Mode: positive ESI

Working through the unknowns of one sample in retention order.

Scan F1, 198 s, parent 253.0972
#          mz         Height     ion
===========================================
1          180.081    100.00     C13H10N+ (C2H3NO2 lost)
2          210.092    57.52      C14H12NO+ (HNCO lost)
3          194.097    30.13      C14H12N+ (CHNO2 lost)
4          253.097    14.69      C15H13N2O2+ (precursor)
5          182.097    13.50      C13H12N+ (C2HNO2 lost)
6          211.095    9.72
7          181.084    8.70
8          208.076    6.71       C14H10NO+ (CH3NO lost)
9          236.071    6.49       C15H10NO2+ (NH3 lost)
10         238.086    5.84
11         183.100    2.65
12         195.102    2.63
13         192.081    2.43
14         179.107    2.24
Call: Tentatively Oxcarbazepine, NC(=O)N1c2ccccc2CC(=O)c2ccccc21 (C15H12N2O2, [M+H]+). Class: Benzazepines. Confidence 0.59.
Chance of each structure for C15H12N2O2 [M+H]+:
Oxcarbazepine, NC(=O)N1c2ccccc2CC(=O)c2ccccc21 0.59
Carbamazepine-10,11-epoxide, NC(=O)N1c2ccccc2C2OC2c2ccccc21 0.19
not listed 0.22

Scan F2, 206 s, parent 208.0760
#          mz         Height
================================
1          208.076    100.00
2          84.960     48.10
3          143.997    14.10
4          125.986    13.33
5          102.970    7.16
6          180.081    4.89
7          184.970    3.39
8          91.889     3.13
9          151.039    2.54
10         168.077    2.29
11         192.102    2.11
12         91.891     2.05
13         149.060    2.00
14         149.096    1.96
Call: Reads as calcium adduct ion (CaC8H17O2Na+). Confidence 0.73.

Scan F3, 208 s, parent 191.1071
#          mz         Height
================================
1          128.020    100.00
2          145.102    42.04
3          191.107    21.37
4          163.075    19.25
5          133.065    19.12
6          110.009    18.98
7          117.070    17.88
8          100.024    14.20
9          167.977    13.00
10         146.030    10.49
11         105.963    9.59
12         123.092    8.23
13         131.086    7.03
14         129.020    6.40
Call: Ion formula C12H15O2+; adduct and structure open. A better scan would help confirm this. Much of the strong signal is not assigned to this ion.

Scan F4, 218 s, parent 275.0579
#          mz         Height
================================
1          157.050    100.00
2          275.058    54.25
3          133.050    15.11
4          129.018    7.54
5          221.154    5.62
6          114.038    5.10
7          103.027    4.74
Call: Fragments with one fitting formula: 157.050 C7H9O4+, 133.050 C5H9O4+, 129.018 C5H5O4+.

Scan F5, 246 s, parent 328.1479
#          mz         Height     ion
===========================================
1          283.090    100.00     C16H15N2OS+ (C2H7N lost)
2          240.084    38.87      C15H14NS+ (C3H8N2O lost)
3          284.093    19.82
4          238.069    10.59      C15H12NS+ (C3H10N2O lost)
5          193.089    9.58
6          241.087    8.75
7          285.085    4.46
8          264.873    3.00
9          139.906    2.68
10         312.730    2.60
11         108.858    2.43
12         280.769    2.40
13         69.072     2.26
14         123.080    2.22
Call: C18H22N3OS+; most likely C18H21N3OS as [M+H]+. No structure assigned. Confidence 0.82.

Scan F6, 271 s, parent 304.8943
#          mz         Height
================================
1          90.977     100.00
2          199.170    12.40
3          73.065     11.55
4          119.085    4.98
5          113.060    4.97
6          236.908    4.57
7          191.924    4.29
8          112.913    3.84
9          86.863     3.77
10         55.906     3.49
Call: Reads as inorganic or metal-containing ion. Confidence 0.80.

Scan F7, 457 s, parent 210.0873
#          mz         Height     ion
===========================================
1          168.077    100.00     C7H10N3O2+ (C2H2O lost)
2          163.098    21.77
3          150.066    20.10      C7H8N3O+ (C2H4O2 lost)
4          110.072    18.57      C5H8N3+ (C4H4O3 lost)
5          124.087    17.27      C6H10N3+ (C3H2O3 lost)
6          97.076     14.75      C5H9N2+ (C4H3NO3 lost)
7          138.103    12.15      C7H12N3+ (C2O3 lost)
8          165.114    12.05
9          59.061     11.19      C2H7N2+ (C7H5NO3 lost)
10         136.087    10.44      C7H10N3+ (C2H2O3 lost)
11         122.071    10.11      C6H8N3+ (C3H4O3 lost)
12         90.977     9.19
13         98.071     8.77       C4H8N3+ (C5H4O3 lost)
14         152.082    8.55       C7H10N3O+ (C2H2O2 lost)
Call: Best ion formula, uncertain: C9H12N3O3+. Confidence 0.85.

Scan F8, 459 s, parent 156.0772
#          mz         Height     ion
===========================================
1          110.071    100.00     C5H8N3+ (CH2O2 lost)
2          69.045     40.82      C3H5N2+ (C3H5NO2 lost)
3          114.103    22.79
4          97.076     17.96      C5H9N2+ (CHNO2 lost)
5          70.065     17.03      C4H8N+ (C2H2N2O2 lost)
6          111.092    15.69
7          87.055     14.27      C3H7N2O+ (C3H3NO lost)
8          112.087    12.84      C5H10N3+ (CO2 lost)
9          138.103    12.61
10         72.081     11.60      C4H10N+ (C2N2O2 lost)
11         85.076     10.66      C4H9N2+ (C2HNO2 lost)
12         140.119    8.73
13         98.097     6.97
14         139.123    6.88
Call: Tentatively histidine, NC(Cc1c[nH]cn1)C(=O)O (C6H9N3O2, [M+H]+). Confidence 0.63.
Chance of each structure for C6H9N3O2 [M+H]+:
histidine, NC(Cc1c[nH]cn1)C(=O)O 0.63
not listed 0.37

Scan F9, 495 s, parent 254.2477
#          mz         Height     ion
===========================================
1          254.248    100.00     C16H32NO+ (precursor)
2          69.070     37.08      C5H9+ (C11H23NO lost)
3          212.237    33.76      C14H30N+ (C2H2O lost)
4          83.086     29.25      C6H11+ (C10H21NO lost)
5          60.045     23.62      C2H6NO+ (C14H26 lost)
6          97.101     21.02      C7H13+ (C9H19NO lost)
7          111.117    19.79      C8H15+ (C8H17NO lost)
8          57.070     13.11      C4H9+ (C12H23NO lost)
9          55.055     12.07      C4H7+ (C12H25NO lost)
10         125.133    7.75       C9H17+ (C7H15NO lost)
11         213.241    7.18
12         71.086     5.61       C5H11+ (C11H21NO lost)
13         70.073     3.18
14         112.120    2.66
Call: C16H32NO+; most likely C16H31NO as [M+H]+. No structure assigned. Confidence 0.81.

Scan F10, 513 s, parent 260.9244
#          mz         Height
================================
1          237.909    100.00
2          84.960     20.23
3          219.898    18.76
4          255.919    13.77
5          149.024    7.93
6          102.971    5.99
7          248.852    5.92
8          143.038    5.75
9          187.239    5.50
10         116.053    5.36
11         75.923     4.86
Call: Reads as inorganic or metal-containing ion. Confidence 0.80.

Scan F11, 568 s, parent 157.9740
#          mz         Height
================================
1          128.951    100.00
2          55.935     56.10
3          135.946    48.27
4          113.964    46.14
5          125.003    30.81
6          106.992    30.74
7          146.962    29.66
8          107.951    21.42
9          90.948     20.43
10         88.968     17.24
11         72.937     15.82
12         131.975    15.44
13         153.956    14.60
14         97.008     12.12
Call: Reads as inorganic or metal-containing ion. Confidence 0.80.
